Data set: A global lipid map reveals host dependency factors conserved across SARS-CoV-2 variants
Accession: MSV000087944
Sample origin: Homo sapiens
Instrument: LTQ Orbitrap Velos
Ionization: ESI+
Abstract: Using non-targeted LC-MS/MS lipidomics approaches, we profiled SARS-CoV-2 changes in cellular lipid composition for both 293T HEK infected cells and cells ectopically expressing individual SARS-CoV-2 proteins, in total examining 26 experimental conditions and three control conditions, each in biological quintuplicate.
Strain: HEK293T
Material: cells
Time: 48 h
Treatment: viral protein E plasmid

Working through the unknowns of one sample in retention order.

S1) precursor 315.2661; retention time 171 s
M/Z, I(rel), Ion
254.2130, 999, C15H28NO2+ (loss of C2H7NO)
315.2654, 433, C17H35N2O3+ precursor
Assignment: Best ion formula, uncertain: C17H35N2O3+.

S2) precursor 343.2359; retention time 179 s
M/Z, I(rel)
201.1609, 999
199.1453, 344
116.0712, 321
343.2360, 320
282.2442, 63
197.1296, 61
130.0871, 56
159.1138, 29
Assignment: Ranked ion formulas (unconfirmed): C16H31N4O4+ (score 0.74, explains 92%). Top candidate: [M+H]+ of C16H30N4O4. If C16H31N4O4+: main product ions: 201.1609 C10H21N2O2+, 199.1453 C10H19N2O2+, 197.1296 C10H17N2O2+, 130.0871 C6H12NO2+, 116.0712 C5H10NO2+.

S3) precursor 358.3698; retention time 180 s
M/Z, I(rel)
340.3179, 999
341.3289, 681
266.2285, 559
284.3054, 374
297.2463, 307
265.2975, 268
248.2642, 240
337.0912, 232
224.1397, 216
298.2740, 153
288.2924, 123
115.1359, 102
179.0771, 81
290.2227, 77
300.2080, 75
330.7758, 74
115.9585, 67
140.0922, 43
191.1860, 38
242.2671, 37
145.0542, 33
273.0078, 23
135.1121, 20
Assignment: Best ion formula, uncertain: C22H48NO2+. Some main peaks are unassigned, so the spectrum may be mixed.

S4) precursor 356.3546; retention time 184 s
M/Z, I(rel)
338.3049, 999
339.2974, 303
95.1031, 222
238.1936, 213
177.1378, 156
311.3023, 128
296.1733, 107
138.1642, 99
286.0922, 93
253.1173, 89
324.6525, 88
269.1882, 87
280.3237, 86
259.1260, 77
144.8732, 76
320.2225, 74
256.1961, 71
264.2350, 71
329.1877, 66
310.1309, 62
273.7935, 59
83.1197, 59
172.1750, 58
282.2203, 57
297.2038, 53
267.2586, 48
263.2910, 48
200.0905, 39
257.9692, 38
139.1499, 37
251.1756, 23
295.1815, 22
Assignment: Best ion formula, uncertain: C22H46NO2+. Some main peaks are unassigned, so the spectrum may be mixed.

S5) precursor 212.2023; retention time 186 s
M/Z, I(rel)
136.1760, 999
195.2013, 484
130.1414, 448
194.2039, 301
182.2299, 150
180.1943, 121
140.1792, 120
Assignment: Best ion formula, uncertain: C13H26NO+. A better scan would help confirm this. Some main peaks are unassigned, so the spectrum may be mixed.

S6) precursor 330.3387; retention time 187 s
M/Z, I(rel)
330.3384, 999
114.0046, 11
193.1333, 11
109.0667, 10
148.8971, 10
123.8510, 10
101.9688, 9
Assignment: Best ion formula, uncertain: C20H44NO2+.

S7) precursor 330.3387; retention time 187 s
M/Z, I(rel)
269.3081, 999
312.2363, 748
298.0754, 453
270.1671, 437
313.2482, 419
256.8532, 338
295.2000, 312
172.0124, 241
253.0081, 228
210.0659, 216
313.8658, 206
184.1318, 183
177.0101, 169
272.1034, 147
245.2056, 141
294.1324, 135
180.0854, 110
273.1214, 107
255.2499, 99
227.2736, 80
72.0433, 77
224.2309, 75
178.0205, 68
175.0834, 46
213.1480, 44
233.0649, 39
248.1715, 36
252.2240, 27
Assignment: Best ion formula, uncertain: C20H44NO2+. Some main peaks are unassigned, so the spectrum may be mixed.

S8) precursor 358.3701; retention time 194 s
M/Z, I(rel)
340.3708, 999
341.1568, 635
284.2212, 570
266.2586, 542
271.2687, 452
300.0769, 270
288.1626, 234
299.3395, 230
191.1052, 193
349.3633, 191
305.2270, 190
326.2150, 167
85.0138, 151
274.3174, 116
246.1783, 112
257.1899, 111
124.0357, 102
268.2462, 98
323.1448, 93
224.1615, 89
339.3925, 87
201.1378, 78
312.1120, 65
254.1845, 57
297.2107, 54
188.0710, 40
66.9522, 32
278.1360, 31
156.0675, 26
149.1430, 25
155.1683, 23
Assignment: Best ion formula, uncertain: C22H48NO2+. Some main peaks are unassigned, so the spectrum may be mixed.

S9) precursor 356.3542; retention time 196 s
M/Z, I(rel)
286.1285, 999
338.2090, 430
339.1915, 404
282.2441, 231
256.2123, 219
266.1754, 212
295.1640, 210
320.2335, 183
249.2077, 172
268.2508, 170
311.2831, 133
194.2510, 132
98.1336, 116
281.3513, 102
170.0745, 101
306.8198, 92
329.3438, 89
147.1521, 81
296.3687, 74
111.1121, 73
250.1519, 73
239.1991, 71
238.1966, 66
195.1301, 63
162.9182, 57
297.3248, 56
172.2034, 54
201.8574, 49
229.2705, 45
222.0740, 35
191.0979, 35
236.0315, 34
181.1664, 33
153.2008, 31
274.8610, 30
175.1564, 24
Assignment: Best ion formula, uncertain: C22H46NO2+. Some main peaks are unassigned, so the spectrum may be mixed.

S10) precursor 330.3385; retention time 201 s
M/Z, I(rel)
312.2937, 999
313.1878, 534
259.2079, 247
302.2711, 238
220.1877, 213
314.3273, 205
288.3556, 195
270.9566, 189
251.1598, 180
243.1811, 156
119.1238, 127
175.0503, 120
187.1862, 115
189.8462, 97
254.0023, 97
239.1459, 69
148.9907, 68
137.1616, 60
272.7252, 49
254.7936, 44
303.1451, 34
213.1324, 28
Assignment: Best ion formula, uncertain: C20H44NO2+. Some main peaks are unassigned, so the spectrum may be mixed.

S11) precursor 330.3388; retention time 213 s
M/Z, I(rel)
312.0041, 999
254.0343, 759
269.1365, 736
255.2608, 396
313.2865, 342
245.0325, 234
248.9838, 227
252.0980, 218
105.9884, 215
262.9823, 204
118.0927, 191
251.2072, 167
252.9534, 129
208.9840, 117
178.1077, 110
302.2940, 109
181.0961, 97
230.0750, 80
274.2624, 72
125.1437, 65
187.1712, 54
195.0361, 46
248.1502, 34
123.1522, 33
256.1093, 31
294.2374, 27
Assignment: Best ion formula, uncertain: C20H44NO2+. Some main peaks are unassigned, so the spectrum may be mixed.

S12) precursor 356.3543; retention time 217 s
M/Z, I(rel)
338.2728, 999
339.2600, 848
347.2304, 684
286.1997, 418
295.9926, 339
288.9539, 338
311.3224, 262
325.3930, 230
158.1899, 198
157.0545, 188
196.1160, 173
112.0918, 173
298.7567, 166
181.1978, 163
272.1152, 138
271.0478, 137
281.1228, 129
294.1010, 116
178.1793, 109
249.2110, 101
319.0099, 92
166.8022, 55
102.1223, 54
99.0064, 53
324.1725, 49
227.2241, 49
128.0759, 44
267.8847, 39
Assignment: Best ion formula, uncertain: C22H46NO2+. Some main peaks are unassigned, so the spectrum may be mixed.

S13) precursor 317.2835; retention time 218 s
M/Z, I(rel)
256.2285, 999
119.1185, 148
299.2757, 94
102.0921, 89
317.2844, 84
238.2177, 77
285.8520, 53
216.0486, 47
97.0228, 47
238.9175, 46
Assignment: Small ions: 102.0921 C5H12NO+.

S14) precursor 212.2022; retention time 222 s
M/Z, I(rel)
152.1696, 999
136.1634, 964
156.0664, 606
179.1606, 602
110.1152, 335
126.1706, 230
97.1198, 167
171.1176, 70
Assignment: Best ion formula, uncertain: C13H26NO+. Some main peaks are unassigned, so the spectrum may be mixed.

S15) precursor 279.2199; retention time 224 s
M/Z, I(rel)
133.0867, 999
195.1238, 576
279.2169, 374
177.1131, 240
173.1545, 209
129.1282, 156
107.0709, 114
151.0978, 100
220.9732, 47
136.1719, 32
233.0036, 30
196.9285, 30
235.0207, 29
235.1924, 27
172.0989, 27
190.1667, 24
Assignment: Small ions: 151.0978 C6H15O4+, 129.1282 C8H17O+.

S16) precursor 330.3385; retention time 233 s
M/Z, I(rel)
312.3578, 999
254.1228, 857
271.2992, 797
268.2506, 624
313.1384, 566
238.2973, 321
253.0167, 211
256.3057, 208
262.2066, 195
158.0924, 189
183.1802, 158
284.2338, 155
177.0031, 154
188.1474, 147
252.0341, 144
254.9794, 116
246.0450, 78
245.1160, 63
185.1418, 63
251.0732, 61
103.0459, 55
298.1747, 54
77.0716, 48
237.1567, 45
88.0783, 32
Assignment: Best ion formula, uncertain: C20H44NO2+. Some main peaks are unassigned, so the spectrum may be mixed.
